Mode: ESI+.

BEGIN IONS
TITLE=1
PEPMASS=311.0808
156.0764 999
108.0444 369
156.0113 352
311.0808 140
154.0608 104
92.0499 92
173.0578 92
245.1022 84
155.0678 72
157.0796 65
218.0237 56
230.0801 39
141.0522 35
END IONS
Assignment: Fragments: 245.1022 C12H13N4O2+, 156.0764 C6H10N3O2+, 156.0113 C6H6NO2S+, 154.0608 C6H8N3O2+, 108.0444 C6H6NO+, 92.0499 C6H6N+. [M+H]+ of C12H14N4O4S, probably Sulfadimethoxine, COc1cc(NS(=O)(=O)c2ccc(N)cc2)nc(OC)n1. Class: Benzene and substituted derivatives. RT 4.4 min.
Possible structures for C12H14N4O4S [M+H]+ (probability): Sulfadimethoxine, COc1cc(NS(=O)(=O)c2ccc(N)cc2)nc(OC)n1: 79%; sulphamoprine, COc1cc(OC)nc(NS(=O)(=O)c2ccc(N)cc2)n1: 9%; Sulfadoxine, COc1ncnc(NS(=O)(=O)c2ccc(N)cc2)c1OC: 5%; something else: 7%

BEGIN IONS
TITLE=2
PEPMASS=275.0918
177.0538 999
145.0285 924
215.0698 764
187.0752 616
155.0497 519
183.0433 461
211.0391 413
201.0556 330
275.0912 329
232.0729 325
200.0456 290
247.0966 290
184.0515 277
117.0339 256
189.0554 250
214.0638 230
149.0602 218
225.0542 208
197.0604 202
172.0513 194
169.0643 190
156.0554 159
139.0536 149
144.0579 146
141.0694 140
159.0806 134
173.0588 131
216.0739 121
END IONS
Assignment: Neutral losses: CO to 247.0966, C2H4O2 to 215.0698. Assigned ions: 177.0538 C10H9O3+, 145.0285 C9H5O2+. [M+H]+ of C15H14O5; a weak lead is 11-Methoxynoryangonin, COc1cc(C=Cc2ccc(O)c(OC)c2)oc(=O)c1 or something close to it. Class: Kavalactones. RT 5.0 min.
Possible structures for C15H14O5 [M+H]+ (probability): 11-Methoxynoryangonin, COc1cc(C=Cc2ccc(O)c(OC)c2)oc(=O)c1: 28%; 11-Hydroxyyangonin, COc1cc(C=Cc2ccc(OC)c(O)c2)oc(=O)c1: 9%; something else: 63%

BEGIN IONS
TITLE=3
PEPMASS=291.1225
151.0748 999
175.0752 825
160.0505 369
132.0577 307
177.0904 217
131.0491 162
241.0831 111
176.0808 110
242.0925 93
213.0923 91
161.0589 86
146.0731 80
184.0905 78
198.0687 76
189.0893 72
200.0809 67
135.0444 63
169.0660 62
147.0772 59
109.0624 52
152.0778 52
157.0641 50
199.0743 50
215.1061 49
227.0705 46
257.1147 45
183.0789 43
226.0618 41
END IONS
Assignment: C16H19O5+; most likely C16H18O5 as [M+H]+. No structure assigned. Class: Coumarins and derivatives. This scan alone may not settle the call. RT 5.2 min.
Possible structures (probability): Isosibiricin, COc1cc(OC)c2ccc(=O)oc2c1CC(=O)C(C)C as [M+H]+: 17%; Sibiricin, COc1cc(OC)c2ccc(=O)oc2c1CC1OC1(C)C as [M+H]+: 3%; Isomexoticin, COc1cc(OC)c2ccc(=O)oc2c1CC(O)C(C)(C)O as [M+H-H2O]+: 3%; something else: 77%

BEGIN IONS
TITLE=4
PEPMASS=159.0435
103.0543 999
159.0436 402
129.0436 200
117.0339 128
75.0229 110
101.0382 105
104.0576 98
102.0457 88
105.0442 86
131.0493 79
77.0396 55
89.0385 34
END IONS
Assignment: Neutral losses: C2H2O to 117.0339. Ion formula probably C10H7O2+. May be an in-source fragment. RT 5.4 min.

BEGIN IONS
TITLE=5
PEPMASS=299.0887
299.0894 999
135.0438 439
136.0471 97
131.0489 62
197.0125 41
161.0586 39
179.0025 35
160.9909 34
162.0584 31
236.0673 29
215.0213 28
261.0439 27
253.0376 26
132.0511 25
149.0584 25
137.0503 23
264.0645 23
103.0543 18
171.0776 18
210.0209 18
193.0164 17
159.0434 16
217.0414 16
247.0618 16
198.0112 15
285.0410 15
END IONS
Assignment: Fragments: 135.0438 C8H7O2+, 131.0489 C9H7O+. [M+Na]+ of C15H16O5, probably 7,8-dihydromethysticin, COC1=CC(=O)OC(CCc2ccc3c(c2)OCO3)C1. RT 5.4 min.
Possible structures for C15H16O5 [M+Na]+ (probability): 7,8-dihydromethysticin, COC1=CC(=O)OC(CCc2ccc3c(c2)OCO3)C1: 82%; something else: 18%

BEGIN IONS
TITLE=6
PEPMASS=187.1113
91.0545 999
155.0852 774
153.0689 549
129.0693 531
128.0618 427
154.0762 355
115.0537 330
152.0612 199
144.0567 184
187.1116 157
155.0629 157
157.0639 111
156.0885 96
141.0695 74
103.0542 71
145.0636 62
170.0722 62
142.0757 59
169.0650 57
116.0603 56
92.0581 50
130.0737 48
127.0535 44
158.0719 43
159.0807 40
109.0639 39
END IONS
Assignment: Neutral losses: CH4O to 155.0852. Peaks explained: 155.0852 C12H11+, 91.0545 C7H7+. Ion formula probably C13H15O+. May be an in-source fragment. RT 5.6 min.

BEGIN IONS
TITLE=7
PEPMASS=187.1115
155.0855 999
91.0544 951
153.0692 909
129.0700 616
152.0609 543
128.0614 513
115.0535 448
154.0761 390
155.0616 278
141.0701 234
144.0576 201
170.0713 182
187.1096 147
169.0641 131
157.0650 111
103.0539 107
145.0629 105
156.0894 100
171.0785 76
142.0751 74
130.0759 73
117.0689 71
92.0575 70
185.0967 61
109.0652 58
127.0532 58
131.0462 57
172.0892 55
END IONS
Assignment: Neutral losses: CH4O to 155.0855, C2H6O to 141.0701. Fragments: 155.0855 C12H11+, 153.0692 C12H9+, 129.0700 C10H9+, 91.0544 C7H7+. Ion formula probably C13H15O+. May be an in-source fragment. RT 5.6 min.

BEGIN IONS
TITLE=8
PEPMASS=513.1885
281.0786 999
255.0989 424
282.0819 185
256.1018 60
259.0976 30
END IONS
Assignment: Ion formula probably C29H30NaO7+. RT 5.7 min.

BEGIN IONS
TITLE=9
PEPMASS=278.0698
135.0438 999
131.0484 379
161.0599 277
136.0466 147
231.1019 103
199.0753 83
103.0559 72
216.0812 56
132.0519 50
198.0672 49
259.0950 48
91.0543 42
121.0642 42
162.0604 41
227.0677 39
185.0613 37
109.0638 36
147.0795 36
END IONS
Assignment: Formula candidates: C13H13ClN3O2+ (score 0.09, explains 61%). RT 5.7 min.

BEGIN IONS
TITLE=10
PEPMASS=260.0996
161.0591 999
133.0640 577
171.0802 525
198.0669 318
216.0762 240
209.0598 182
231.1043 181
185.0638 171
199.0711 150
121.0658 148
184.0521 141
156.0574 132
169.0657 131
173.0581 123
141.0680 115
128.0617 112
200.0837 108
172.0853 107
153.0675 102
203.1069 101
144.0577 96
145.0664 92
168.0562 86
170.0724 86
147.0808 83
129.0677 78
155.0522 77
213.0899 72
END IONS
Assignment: [M+H]+ of C15H14O4; probably Yangonin, COc1ccc(C=Cc2cc(OC)cc(=O)o2)cc1 or a near isomer. The selected precursor is its M+1 isotope peak. RT 5.7 min.

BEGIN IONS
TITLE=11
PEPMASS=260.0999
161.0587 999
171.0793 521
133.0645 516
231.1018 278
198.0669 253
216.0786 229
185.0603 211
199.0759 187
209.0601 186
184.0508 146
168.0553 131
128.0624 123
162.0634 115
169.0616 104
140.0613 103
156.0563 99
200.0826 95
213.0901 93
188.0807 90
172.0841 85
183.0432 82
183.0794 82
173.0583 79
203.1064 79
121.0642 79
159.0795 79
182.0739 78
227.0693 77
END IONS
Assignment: By mass alone: 121.0642 C8H9O+. RT 5.9 min.

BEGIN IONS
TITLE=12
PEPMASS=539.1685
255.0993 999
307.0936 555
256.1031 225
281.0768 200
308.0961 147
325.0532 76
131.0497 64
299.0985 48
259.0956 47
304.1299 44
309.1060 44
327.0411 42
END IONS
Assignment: Ion formula probably C30H28NaO8+. This scan alone may not settle the call. RT 5.9 min.
Possible structures for C15H14O4 [2M+Na]+ (probability): Xanthoxyletin, COc1c2c(cc3oc(=O)ccc13)OC(C)(C)C=C2: 15%; Luvangetin, COc1c2c(cc3ccc(=O)oc13)C=CC(C)(C)O2: 6%; Yangonin, COc1ccc(C=Cc2cc(OC)cc(=O)o2)cc1: 5%; 5-Methoxyseselin, COc1cc2c(c3oc(=O)ccc13)C=CC(C)(C)O2: 4%; something else: 70%

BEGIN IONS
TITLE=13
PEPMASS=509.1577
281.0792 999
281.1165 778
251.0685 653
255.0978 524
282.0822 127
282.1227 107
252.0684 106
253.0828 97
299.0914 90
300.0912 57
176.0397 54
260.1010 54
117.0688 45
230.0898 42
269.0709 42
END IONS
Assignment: C29H26NaO7+; most likely C29H26O7 as [M+Na]+. No structure assigned. Another ion of the same compound would help confirm this. RT 6.1 min.

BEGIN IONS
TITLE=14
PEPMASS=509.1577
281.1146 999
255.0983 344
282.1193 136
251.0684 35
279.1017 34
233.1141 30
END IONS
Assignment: C29H26NaO7+; most likely C29H26O7 as [M+Na]+. No structure assigned. Another ion of the same compound would help confirm this. RT 6.2 min.

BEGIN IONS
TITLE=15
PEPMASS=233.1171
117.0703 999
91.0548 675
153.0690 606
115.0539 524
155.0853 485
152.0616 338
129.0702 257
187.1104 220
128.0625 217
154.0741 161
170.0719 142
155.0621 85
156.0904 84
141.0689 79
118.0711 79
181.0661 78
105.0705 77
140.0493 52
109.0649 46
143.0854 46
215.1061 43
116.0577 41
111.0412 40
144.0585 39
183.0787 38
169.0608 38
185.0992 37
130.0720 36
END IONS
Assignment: Neutral losses: CH2O2 to 187.1104. Assigned ions: 117.0703 C9H9+, 91.0548 C7H7+. [M+H]+ of C14H16O3; a weak lead is Dihydrokavain, COC1=CC(=O)OC(CCc2ccccc2)C1 or something close to it. Class: Kavalactones. RT 6.7 min.
Possible structures for C14H16O3 [M+H]+ (probability): Dihydrokavain, COC1=CC(=O)OC(CCc2ccccc2)C1: 22%; 4-methoxy-5-methyl-5-(2-phenylethyl)furan-2-one, COC1=CC(=O)OC1(C)CCc1ccccc1: 11%; 3-methoxy-2-(3-phenylpropyl)-2H-furan-5-one, COC1=CC(=O)OC1CCCc1ccccc1: 7%; something else: 60%

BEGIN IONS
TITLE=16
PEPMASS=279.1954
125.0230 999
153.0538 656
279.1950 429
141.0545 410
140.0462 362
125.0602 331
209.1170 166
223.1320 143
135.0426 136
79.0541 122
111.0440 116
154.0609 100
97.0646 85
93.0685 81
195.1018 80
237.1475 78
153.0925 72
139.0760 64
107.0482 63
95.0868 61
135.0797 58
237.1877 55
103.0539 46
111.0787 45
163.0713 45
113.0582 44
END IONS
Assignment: Neutral losses: C4H8 to 223.1320. Peaks explained: 153.0538 C8H9O3+, 125.0230 C6H5O3+. [M+H]+ of C17H26O3; a weak lead is 4-methoxy-6-undec-10-enylpyran-2-one, C=CCCCCCCCCCc1cc(OC)cc(=O)o1 or something close to it. RT 7.9 min.
Possible structures for C17H26O3 [M+H]+ (probability): 4-methoxy-6-undec-10-enylpyran-2-one, C=CCCCCCCCCCc1cc(OC)cc(=O)o1: 64%; something else: 36%

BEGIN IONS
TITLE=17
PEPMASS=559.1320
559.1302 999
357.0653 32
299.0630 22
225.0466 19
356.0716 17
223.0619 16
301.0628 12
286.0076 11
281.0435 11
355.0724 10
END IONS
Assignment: Likely siloxane background ion. RT 9.0 min.

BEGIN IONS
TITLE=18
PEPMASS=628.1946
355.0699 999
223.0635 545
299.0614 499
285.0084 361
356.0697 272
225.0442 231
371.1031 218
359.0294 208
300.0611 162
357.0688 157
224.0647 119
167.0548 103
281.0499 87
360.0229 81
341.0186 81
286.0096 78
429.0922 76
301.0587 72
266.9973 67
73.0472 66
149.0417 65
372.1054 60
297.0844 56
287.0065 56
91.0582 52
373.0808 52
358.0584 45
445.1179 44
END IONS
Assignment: Likely siloxane background ion. RT 9.6 min.

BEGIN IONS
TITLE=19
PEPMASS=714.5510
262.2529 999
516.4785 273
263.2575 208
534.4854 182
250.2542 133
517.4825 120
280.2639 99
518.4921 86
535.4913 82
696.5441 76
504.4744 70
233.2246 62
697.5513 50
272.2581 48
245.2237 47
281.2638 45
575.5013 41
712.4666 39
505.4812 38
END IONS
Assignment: Neutral losses: C6H12O6 to 534.4854. Peaks explained: 534.4854 C34H64NO3+, 518.4921 C34H64NO2+, 280.2639 C18H34NO+, 262.2529 C18H32N+. A weak lead: HexCer 34:2;O3, C40H75NO9, [M+H]+. RT 9.9 min.

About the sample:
Source given for the study: food metagenome
Instrument: maXis
Extract: ethanol
Method: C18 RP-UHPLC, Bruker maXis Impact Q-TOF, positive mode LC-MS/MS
Material: food and beverage
Data set: Global Foodomics dataset 3500
MassIVE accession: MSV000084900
